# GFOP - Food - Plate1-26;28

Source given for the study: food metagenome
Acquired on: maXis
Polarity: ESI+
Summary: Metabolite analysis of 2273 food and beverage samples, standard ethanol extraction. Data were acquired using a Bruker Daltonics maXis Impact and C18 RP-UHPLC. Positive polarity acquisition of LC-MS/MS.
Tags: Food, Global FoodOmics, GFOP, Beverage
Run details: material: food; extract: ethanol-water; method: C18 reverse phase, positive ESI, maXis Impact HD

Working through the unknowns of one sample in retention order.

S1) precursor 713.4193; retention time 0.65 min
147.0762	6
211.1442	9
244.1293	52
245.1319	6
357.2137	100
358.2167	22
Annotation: Tentatively Ile-Pro-Gln, CCC(C)C(N)C(=O)N1CCCC1C(=O)NC(CCC(N)=O)C(=O)O or a related isomer (C16H28N4O5, [2M+H]+). Another ion of the same compound would help confirm this. Estimated probability 0.51.
Assigned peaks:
147.0762 = C5H11N2O3+
211.1442 = C11H19N2O2+

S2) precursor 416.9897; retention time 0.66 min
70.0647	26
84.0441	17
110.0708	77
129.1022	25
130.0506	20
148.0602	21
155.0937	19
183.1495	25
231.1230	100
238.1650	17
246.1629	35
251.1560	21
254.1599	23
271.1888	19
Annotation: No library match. No formula scored well. By mass alone: 129.1022 C6H13N2O+, 110.0708 C5H8N3+, 84.0441 C4H6NO+, 70.0647 C4H8N+.

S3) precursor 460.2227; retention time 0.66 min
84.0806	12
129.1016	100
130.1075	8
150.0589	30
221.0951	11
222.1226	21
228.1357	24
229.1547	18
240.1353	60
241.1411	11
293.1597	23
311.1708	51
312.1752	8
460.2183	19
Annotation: C19H34N5O6S+; most likely C19H33N5O6S as [M+H]+. No structure assigned. Estimated probability 0.88.
Candidates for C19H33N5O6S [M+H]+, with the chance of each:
CSCCC(NC(=O)C(C)NC(=O)C(CCCCN)NC(=O)C1CCC(=O)N1)C(=O)O (in silico): 15%
other: 85%
Assigned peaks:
84.0806 = C5H10N+
129.1016 = C6H13N2O+
150.0589 = C5H12NO2S+
222.1226 = C11H16N3O2+
229.1547 = C11H21N2O3+
240.1353 = C13H20O4+•
293.1597 = C14H21N4O3+ loss of C5H13NO3S
311.1708 = C14H23N4O4+ loss of C5H11NO2S
460.2183 = C19H34N5O6S+ (precursor)

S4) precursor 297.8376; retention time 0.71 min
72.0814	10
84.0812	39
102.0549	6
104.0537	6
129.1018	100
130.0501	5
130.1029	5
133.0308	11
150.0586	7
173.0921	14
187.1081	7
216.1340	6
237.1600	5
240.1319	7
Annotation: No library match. No formula scored well. By mass alone: 84.0812 C5H10N+, 72.0814 C4H10N+.

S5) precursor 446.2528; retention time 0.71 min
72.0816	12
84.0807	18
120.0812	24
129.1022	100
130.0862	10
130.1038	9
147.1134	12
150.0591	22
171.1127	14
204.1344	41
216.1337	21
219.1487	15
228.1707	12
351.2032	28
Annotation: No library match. No formula scored well. By mass alone: 171.1127 C8H15N2O2+, 130.0862 C6H12NO2+, 129.1022 C6H13N2O+, 120.0812 C8H10N+, 84.0807 C5H10N+.

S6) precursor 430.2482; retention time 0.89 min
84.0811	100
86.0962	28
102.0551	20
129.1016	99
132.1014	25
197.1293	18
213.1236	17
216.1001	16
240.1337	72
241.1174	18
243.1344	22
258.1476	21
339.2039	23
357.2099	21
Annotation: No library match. No formula scored well. By mass alone: 102.0551 C4H8NO2+, 86.0962 C5H12N+, 84.0811 C5H10N+.

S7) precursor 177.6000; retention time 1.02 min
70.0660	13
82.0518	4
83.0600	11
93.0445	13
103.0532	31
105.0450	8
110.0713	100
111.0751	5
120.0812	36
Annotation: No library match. No formula scored well.

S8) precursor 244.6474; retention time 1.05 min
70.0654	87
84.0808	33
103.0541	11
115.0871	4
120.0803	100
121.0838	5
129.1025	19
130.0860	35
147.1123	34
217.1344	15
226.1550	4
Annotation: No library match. No formula scored well.
